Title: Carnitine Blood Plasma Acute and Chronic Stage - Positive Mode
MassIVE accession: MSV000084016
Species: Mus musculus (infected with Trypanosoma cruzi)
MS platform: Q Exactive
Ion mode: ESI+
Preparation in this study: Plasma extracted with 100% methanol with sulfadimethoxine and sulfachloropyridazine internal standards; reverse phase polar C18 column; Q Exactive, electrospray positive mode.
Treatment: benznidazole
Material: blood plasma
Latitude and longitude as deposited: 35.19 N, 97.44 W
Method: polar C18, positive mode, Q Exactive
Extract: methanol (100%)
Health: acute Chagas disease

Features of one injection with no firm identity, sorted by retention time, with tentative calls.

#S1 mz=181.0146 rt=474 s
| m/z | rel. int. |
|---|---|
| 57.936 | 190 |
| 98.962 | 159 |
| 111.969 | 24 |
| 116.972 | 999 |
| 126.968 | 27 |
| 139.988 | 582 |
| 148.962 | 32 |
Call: Likely inorganic or metal-containing ion. (p = 0.80)

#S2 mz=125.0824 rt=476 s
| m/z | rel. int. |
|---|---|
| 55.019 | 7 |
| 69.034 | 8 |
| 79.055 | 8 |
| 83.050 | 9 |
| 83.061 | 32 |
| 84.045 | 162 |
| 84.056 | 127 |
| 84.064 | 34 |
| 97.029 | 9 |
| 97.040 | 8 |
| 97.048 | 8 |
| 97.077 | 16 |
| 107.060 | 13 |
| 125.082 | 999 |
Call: Fragments with one fitting formula: 97.077 C5H9N2+, 84.045 C4H6NO+, 83.061 C4H7N2+, 83.050 C5H7O+, 69.034 C4H5O+. No confident formula. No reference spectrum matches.

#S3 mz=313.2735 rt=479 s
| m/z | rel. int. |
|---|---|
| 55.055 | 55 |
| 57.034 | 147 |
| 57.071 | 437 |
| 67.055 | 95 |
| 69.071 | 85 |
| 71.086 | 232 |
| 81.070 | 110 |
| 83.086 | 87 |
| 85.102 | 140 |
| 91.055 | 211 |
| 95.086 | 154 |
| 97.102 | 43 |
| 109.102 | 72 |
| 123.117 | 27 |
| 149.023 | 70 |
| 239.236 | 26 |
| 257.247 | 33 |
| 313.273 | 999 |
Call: Likely the lipid MG 16:0 (C19H38O4, [M+H-H2O]+). (p = 0.83).
Assigned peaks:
  m/z 55.055 C4H7+
  m/z 57.034 C3H5O+
  m/z 57.071 C4H9+
  m/z 67.055 C5H7+
  m/z 69.071 C5H9+
  m/z 71.086 C5H11+
  m/z 81.070 C6H9+
  m/z 83.086 C6H11+
  m/z 85.102 C6H13+
  m/z 91.055 C7H7+
  m/z 95.086 C7H11+
  m/z 97.102 C7H13+
  m/z 109.102 C8H13+
  m/z 123.117 C9H15+ loss of C10H22O3
  m/z 257.247 C16H33O2+ loss of C3H4O
  m/z 313.273 precursor

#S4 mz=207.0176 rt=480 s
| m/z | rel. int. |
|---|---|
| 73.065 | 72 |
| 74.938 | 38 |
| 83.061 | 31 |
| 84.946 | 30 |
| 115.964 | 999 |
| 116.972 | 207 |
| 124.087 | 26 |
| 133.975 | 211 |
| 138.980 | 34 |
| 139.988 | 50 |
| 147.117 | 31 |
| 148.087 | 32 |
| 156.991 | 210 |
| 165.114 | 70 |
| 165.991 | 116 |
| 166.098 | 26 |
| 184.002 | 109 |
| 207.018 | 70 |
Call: Likely inorganic or metal-containing ion. (p = 0.80)

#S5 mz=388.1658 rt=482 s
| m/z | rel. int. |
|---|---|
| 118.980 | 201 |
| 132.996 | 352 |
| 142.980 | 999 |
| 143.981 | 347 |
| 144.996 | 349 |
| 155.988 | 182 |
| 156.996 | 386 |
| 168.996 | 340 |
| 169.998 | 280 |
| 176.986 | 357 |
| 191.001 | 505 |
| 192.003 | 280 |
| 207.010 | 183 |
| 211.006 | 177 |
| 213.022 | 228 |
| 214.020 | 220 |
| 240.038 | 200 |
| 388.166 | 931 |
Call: Reads as calcium adduct ion (CaC17H29N2O4Na+). (p = 0.63)

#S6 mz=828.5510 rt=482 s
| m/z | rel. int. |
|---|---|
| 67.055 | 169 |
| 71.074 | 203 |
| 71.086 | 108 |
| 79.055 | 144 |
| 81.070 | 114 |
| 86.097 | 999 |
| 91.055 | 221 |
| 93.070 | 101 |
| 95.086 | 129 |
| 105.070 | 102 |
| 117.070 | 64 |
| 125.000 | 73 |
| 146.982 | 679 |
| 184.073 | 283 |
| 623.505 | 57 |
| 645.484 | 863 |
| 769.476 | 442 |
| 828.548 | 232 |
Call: Likely formula C46H80NO8P ([M+Na]+, ion C46H80NNaO8P+). Likely class: Glycerophospholipids. (p = 0.84).
Assigned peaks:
  m/z 67.055 C5H7+
  m/z 71.086 C5H11+
  m/z 79.055 C6H7+
  m/z 81.070 C6H9+
  m/z 86.097 C5H12N+
  m/z 91.055 C7H7+
  m/z 93.070 C7H9+
  m/z 95.086 C7H11+
  m/z 105.070 C8H9+
  m/z 117.070 C9H9+
  m/z 146.982 C2H5NaO4P+
  m/z 828.548 precursor

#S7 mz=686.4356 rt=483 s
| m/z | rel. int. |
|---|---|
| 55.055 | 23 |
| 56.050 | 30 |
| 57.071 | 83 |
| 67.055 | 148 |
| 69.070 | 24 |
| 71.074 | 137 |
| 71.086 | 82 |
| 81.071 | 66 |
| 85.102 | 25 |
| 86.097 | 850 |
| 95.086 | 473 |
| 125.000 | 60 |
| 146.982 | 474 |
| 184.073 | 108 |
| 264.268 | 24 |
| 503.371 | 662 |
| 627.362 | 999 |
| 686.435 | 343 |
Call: Likely the lipid PC 26:1;O (C34H66NO9P, [M+Na]+). (p = 0.83).
Assigned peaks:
  m/z 57.071 C4H9+
  m/z 67.055 C5H7+
  m/z 71.086 C5H11+
  m/z 81.071 C6H9+
  m/z 86.097 C5H12N+
  m/z 95.086 C7H11+
  m/z 146.982 C2H5NaO4P+
  m/z 503.371 C29H52NaO5+ loss of C5H14NO4P
  m/z 627.362 C31H57NaO9P+ loss of C3H9N
  m/z 686.435 precursor

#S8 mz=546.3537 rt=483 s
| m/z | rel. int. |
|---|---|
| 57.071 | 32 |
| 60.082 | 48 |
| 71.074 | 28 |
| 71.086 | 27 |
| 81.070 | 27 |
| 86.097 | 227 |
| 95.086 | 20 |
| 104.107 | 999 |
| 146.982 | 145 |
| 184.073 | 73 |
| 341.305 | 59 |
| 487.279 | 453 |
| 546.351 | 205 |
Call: Likely formula C26H54NO7P ([M+Na]+, ion C26H54NNaO7P+). Likely class: Glycerophospholipids. (p = 0.98).
Assigned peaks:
  m/z 60.082 C3H10N+
  m/z 86.097 C5H12N+
  m/z 104.107 C5H14NO+
  m/z 146.982 C2H5NaO4P+
  m/z 341.305 C21H41O3+
  m/z 487.279 C23H45NaO7P+ loss of C3H9N
  m/z 546.351 precursor
